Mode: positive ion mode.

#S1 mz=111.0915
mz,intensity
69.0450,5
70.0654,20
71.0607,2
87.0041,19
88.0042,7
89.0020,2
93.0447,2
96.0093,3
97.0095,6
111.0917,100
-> Composition C6H11N2+; not identified further. This scan alone may not settle the call. Elutes at 350 s.

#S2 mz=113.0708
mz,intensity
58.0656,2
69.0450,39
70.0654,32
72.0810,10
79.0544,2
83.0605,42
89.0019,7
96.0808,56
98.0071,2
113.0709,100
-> Ion C5H9N2O+, likely [M+H]+ of C5H8N2O; structure open. Estimated probability 0.70. Elutes at 319 s.
Peak assignments: 69.0450: C3H5N2+ (loss of C2H4O); 70.0654: C4H8N+ (loss of HNCO); 83.0605: C4H7N2+ (loss of CH2O); 113.0709: C5H9N2O+ precursor

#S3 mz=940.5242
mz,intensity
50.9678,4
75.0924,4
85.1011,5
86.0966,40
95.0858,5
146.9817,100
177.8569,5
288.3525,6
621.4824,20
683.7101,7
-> Unassigned. Elutes at 345 s.

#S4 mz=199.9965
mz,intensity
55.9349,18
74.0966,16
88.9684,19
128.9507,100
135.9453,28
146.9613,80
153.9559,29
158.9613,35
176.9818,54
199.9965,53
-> Reads as inorganic or metal-containing ion. Estimated probability 0.80. Elutes at 471 s.

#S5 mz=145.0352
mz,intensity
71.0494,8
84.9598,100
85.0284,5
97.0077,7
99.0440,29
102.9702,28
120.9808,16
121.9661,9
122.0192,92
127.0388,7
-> No confident match or formula. Elutes at 479 s.

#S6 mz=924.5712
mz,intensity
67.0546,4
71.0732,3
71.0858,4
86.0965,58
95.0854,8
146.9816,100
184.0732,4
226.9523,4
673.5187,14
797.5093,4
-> Unknown. Elutes at 353 s.

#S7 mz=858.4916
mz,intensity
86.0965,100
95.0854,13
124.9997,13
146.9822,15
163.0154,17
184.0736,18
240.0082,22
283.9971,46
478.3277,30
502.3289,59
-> Unknown. Elutes at 363 s.

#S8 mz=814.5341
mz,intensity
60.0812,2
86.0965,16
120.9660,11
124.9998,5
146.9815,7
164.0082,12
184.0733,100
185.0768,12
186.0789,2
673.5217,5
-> Tentative composition C45H78NNaO8P+. Another ion of the same compound would help confirm this. Estimated probability 0.80. Elutes at 342 s.
Peak assignments: 86.0965: C5H12N+; 146.9815: C2H5NaO4P+; 164.0082: C2H8NNaO4P+

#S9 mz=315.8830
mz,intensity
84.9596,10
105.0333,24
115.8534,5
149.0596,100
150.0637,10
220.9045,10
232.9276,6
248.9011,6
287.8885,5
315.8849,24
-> Reads as inorganic or metal-containing ion. Estimated probability 0.80. Elutes at 410 s.

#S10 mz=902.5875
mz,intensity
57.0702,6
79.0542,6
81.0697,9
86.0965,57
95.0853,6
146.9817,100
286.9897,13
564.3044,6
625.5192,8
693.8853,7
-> Tentative composition C49H86NNaO10P+. Another ion of the same compound would help confirm this. Estimated probability 0.82. Elutes at 343 s.
Peak assignments: 57.0702: C4H9+; 79.0542: C6H7+; 81.0697: C6H9+; 86.0965: C5H12N+; 95.0853: C7H11+; 146.9817: C2H5NaO4P+; 564.3044: C28H48NNaO7P+

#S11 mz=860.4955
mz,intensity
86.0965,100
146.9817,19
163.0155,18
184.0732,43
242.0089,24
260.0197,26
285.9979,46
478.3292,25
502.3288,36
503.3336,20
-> No confident match or formula. Elutes at 360 s.

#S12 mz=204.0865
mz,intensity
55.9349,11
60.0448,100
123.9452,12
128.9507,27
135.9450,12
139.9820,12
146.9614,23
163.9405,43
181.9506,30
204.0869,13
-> Tentative composition C8H14NO5+. This spectrum alone may not be enough to confirm it. Some main peaks are unassigned, so the spectrum may be mixed. Elutes at 413 s.

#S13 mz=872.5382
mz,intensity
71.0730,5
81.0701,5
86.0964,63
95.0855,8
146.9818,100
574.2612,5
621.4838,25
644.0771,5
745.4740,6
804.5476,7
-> Unassigned. Elutes at 251 s.

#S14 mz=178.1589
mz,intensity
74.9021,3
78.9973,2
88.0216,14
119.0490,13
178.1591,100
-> Tentative composition C12H20N+. This scan alone may not settle the call. Elutes at 310 s.

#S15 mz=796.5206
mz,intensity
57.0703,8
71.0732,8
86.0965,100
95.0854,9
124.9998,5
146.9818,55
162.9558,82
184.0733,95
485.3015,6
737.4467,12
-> Losses from the precursor: C3H9N to 737.4467. Elutes at 363 s.

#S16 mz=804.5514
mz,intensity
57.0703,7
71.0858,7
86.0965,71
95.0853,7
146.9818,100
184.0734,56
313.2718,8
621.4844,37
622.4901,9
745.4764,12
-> Ion C44H80NNaO8P+, likely [M+Na]+ of C44H80NO8P; structure open. Likely class: Glycerophospholipids. Estimated probability 0.75. Elutes at 277 s.
Peak assignments: 57.0703: C4H9+; 71.0858: C5H11+; 86.0965: C5H12N+; 95.0853: C7H11+; 146.9818: C2H5NaO4P+; 745.4764: C41H71NaO8P+ (loss of C3H9N)

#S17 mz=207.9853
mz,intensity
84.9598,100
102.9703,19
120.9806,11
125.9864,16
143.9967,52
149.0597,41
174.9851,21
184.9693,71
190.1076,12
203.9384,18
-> Reads as inorganic or metal-containing ion. Estimated probability 0.80. Elutes at 433 s.

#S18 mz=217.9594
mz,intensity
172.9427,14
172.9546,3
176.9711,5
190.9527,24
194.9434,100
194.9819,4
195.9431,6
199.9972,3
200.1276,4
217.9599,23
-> Reads as inorganic or metal-containing ion. Estimated probability 0.80. Elutes at 439 s.

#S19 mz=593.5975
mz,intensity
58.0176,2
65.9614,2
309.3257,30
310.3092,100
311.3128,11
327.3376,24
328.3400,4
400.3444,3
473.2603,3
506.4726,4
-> [M+H]+ of C38H76N2O2; a weak lead is CCCCCCCCCCCCCCCCCC(=O)NCCNC(=O)CCCCCCCCCCCCCCCCC or something close to it. Likely class: Fatty Acyls. Estimated probability 0.54. Elutes at 321 s.
Peak assignments: 309.3257: C20H41N2+; 310.3092: C20H40NO+; 327.3376: C20H43N2O+
Structure candidates for C38H76N2O2 [M+H]+, most likely first: CCCCCCCCCCCCCCCCCC(=O)NCCNC(=O)CCCCCCCCCCCCCCCCC, p=0.54; something else, p=0.46

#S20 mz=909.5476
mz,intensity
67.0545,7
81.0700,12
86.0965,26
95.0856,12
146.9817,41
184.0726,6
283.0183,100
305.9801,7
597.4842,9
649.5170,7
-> No annotation. Elutes at 358 s.

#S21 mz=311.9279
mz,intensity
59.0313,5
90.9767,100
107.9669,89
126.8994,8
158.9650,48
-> Reads as inorganic or metal-containing ion. Estimated probability 0.80. Elutes at 288 s.

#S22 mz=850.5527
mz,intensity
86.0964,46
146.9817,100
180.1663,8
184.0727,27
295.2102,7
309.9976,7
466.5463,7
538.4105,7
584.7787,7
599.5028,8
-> Unassigned. Elutes at 254 s.

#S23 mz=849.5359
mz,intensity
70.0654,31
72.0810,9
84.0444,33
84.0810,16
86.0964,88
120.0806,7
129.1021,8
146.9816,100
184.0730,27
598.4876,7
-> No annotation. Elutes at 368 s.

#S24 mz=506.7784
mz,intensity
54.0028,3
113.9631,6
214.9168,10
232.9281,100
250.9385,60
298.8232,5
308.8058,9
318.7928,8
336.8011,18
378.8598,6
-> Reads as inorganic or metal-containing ion. Estimated probability 0.80. Elutes at 383 s.

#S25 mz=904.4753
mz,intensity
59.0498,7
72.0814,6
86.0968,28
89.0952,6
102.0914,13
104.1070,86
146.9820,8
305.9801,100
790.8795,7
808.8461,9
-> No annotation. Elutes at 197 s.

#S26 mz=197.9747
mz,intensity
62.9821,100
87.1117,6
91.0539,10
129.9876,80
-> Reads as inorganic or metal-containing ion. Estimated probability 0.80. Elutes at 316 s.

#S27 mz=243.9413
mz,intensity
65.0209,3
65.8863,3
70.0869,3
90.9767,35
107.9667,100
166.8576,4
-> Reads as inorganic or metal-containing ion. Estimated probability 0.65. Elutes at 255 s.

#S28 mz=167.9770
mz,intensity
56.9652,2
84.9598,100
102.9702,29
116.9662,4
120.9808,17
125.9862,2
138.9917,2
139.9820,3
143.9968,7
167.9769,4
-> Reads as inorganic or metal-containing ion. Estimated probability 0.80. Elutes at 447 s.

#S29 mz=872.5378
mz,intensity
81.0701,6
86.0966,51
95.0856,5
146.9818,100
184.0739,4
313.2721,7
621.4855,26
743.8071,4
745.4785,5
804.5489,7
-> Not annotated. Elutes at 206 s.

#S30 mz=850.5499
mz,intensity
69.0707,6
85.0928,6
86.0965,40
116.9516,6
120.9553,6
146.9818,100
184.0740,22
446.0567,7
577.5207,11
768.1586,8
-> Unknown. Elutes at 303 s.
